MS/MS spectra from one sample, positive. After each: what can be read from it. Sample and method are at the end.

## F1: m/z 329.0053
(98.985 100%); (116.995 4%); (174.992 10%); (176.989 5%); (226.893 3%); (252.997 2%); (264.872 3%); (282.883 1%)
Ion formula probably C9H19Cl3O4P+. Likely class: Organic phosphoric acids and derivatives. The selected precursor is its M+2 isotope peak. RT = 3.2 min CE 57.

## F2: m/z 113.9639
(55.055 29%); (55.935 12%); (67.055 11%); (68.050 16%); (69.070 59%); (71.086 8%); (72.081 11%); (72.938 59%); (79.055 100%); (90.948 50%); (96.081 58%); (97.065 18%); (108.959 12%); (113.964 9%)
Reads as iron adduct ion (FeC2H4NO+). The spectrum may be mixed. RT = 3.4 min CE 57.

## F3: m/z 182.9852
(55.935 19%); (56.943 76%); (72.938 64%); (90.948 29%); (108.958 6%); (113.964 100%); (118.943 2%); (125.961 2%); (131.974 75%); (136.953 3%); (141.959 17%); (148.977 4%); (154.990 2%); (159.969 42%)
Reads as inorganic or metal-containing ion. RT = 3.3 min CE 57.

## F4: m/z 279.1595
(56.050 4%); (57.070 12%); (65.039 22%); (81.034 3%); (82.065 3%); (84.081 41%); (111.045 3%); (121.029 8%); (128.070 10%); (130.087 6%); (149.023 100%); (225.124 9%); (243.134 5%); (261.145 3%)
By mass alone: 149.023 C8H5O3+, 130.087 C6H12NO2+, 84.081 C5H10N+, 65.039 C5H5+, 57.070 C4H9+. Often a marker: 149.023 (phthalate), 84.081 (lysine or pipecolate immonium); isomers are possible. RT = 3.0 min CE 57.

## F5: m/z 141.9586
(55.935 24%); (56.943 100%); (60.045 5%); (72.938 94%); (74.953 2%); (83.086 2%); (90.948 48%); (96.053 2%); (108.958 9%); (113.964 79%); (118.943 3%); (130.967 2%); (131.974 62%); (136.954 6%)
Reads as inorganic or metal-containing ion. RT = 3.3 min CE 57.

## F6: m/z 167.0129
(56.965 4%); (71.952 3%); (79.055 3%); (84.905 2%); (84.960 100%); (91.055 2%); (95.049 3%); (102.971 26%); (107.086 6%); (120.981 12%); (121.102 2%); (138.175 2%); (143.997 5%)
Reads as inorganic or metal-containing ion. RT = 3.3 min CE 57.

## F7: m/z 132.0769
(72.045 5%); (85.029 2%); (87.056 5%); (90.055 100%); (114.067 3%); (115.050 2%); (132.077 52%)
[M+H]+ of C4H9N3O2, probably Creatine, CN(CC(=O)O)C(=N)N. Likely class: Carboxylic acids and derivatives. RT = 2.6 min CE 57.
Structure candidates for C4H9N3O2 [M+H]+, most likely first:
  0.85 Creatine, CN(CC(=O)O)C(=N)N
  0.15 something else

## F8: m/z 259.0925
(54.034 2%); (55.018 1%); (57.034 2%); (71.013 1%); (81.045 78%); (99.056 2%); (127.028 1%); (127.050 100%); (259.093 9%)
Losses from the precursor: C5H8O4 to 127.050. [M+H]+ of C10H14N2O6; a weak lead is Imidazoleacetic acid riboside, O=C(O)Cc1cn(C2OC(CO)C(O)C2O)cn1 or something close to it. RT = 2.7 min CE 57.
Structure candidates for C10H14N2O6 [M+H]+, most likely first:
  0.41 Imidazoleacetic acid riboside, O=C(O)Cc1cn(C2OC(CO)C(O)C2O)cn1
  0.59 something else

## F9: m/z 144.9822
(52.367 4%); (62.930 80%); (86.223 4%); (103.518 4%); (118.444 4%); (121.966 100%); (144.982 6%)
Reads as inorganic or metal-containing ion. RT = 3.4 min CE 57.

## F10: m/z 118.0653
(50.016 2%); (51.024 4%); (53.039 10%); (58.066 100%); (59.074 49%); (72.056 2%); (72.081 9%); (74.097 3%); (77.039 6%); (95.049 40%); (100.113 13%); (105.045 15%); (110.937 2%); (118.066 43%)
Composition C8H8N+; not identified further. The spectrum may be mixed. RT = 3.1 min CE 57.

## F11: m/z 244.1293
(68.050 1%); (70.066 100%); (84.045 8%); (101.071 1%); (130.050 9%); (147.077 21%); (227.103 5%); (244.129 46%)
[M+H]+ of C10H17N3O4; probably Pro-Gln, NC(=O)CCC(NC(=O)C1CCCN1)C(=O)O or a near isomer. RT = 2.8 min CE 57.
Structure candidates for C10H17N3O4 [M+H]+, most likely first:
  0.84 Pro-Gln, NC(=O)CCC(NC(=O)C1CCCN1)C(=O)O
  0.16 something else

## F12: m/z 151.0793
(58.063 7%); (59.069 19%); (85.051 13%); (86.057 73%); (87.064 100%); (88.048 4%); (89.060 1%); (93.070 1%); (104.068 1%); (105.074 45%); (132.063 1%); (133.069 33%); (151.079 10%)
Losses from the precursor: H2O to 133.069, CH2O2 to 105.074, CH2O2 + H2O to 87.064. RT = 2.8 min CE 57.

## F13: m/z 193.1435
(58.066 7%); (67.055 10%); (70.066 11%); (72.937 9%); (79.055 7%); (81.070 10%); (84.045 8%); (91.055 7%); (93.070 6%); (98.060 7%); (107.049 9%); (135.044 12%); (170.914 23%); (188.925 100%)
By mass alone: 70.066 C4H8N+, 58.066 C3H8N+. RT = 3.4 min CE 57.

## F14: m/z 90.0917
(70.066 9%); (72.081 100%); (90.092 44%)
Losses from the precursor: H2O to 72.081. [M+H]+ of C4H11NO; a weak lead is Dimethylethanolamine, CN(C)CCO or something close to it. Likely class: Organonitrogen compounds. RT = 3.4 min CE 57.
Structure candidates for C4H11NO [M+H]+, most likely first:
  0.45 Dimethylethanolamine, CN(C)CCO
  0.55 something else

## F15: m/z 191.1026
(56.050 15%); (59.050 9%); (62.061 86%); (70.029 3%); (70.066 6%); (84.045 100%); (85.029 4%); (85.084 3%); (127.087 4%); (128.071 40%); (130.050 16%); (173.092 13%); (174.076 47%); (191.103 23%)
Losses from the precursor: NH3 to 174.076, H2O to 173.092, C5H7NO3 to 62.061. Tentatively n5-(2-hydroxyethyl)-l-glutamine, NC(CCC(=O)NCCO)C(=O)O (C7H14N2O4, [M+H]+). Likely class: Carboxylic acids and derivatives. RT = 2.8 min CE 57.
Structure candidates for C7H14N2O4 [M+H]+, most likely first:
  0.63 n5-(2-hydroxyethyl)-l-glutamine, NC(CCC(=O)NCCO)C(=O)O
  0.12 2-amino-5-(2-aminoethoxy)-5-oxopentanoic acid, NCCOC(=O)CCC(N)C(=O)O
  0.25 something else

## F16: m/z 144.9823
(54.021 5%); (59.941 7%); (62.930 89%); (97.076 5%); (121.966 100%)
Reads as inorganic or metal-containing ion. RT = 3.2 min CE 57.

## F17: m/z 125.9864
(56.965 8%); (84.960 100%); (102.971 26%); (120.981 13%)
Reads as calcium adduct ion (CaC3H4NO2+). RT = 3.3 min CE 57.

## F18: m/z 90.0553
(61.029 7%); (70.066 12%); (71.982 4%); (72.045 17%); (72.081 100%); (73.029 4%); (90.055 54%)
Losses from the precursor: H2O to 72.045. Composition C3H8NO2+; not identified further. RT = 2.7 min CE 57.

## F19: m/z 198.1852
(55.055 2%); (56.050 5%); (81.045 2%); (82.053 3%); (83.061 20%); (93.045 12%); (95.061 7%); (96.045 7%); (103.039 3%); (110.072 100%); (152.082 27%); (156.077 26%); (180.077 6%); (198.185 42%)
Composition C12H24NO+; not identified further. This scan alone may not settle the call. The spectrum may be mixed. RT = 2.7 min CE 57.

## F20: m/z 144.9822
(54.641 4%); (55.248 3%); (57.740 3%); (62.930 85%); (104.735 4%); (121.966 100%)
Reads as inorganic or metal-containing ion. RT = 3.1 min CE 57.

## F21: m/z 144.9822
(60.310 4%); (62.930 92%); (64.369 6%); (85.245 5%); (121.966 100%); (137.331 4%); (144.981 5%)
Reads as inorganic or metal-containing ion. RT = 3.3 min CE 57.

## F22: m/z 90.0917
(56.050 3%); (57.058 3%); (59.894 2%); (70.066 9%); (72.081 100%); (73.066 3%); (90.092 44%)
Losses from the precursor: H2O to 72.081. C4H12NO+; most likely C4H11NO as [M+H]+. No structure assigned. RT = 3.3 min CE 57.
Structure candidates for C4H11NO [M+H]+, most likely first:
  0.48 Dimethylethanolamine, CN(C)CCO
  0.04 2-(ethylamino)ethanol, CCNCCO
  0.48 something else

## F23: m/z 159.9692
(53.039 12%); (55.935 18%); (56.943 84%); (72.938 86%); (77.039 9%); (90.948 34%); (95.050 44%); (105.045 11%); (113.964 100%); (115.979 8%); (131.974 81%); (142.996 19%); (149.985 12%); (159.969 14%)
Reads as iron adduct ion (FeC3H6NO3+). RT = 3.4 min CE 57.

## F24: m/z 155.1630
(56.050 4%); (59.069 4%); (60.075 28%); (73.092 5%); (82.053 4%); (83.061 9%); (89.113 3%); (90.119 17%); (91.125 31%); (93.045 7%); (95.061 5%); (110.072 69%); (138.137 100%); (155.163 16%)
Losses from the precursor: NH3 to 138.137. RT = 3.0 min CE 57.

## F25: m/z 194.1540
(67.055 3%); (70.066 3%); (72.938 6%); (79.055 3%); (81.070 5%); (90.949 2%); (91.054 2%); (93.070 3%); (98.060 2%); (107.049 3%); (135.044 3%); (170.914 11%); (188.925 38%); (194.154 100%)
Composition C12H20NO+; not identified further. RT = 3.2 min CE 57.

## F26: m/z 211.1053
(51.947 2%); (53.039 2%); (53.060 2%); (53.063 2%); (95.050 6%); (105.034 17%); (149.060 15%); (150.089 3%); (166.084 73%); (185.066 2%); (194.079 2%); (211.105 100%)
Losses from the precursor: CH3NO to 166.084. C8H16N2NaO3+; most likely C8H16N2O3 as [M+Na]+. No structure assigned. This scan alone may not settle the call. RT = 2.7 min CE 57.
Structure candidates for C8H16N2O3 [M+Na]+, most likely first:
  0.12 Ala-Val, CC(N)C(=O)NC(C(=O)O)C(C)C
  0.03 Val-L-Ala, CC(NC(=O)C(N)C(C)C)C(=O)O
  0.03 Gly-Leu, CC(C)CC(NC(=O)CN)C(=O)O
  0.82 something else

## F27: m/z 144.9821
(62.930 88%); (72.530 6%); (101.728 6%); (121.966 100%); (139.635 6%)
Reads as inorganic or metal-containing ion. RT = 3.2 min CE 57.

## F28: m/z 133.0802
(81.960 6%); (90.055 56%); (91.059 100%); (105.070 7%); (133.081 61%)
Composition C4H10N3O2+; not identified further. The selected precursor is its M+1 isotope peak. RT = 2.7 min CE 57.

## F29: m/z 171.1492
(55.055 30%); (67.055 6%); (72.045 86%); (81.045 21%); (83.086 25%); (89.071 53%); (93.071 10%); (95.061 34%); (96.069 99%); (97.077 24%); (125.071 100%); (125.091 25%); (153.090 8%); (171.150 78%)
C9H19N2O+; most likely C9H18N2O as [M+H]+. No structure assigned. The spectrum may be mixed. RT = 3.1 min CE 57.
Structure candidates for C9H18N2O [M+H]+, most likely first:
  0.42 3-Cyclohexyl-1,1-dimethylurea, CN(C)C(=O)NC1CCCCC1
  0.58 something else

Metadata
Instrument: Thermo Q Exactive HF hybrid Orbitrap
Material: bacterial growth medium
Medium: Brain Heart Infusion
Run type: medium control
This injection: chromatography: HILIC; ACQUITY UPLC BEH Amide (150 x 2.1mm,1.7um)
Dataset: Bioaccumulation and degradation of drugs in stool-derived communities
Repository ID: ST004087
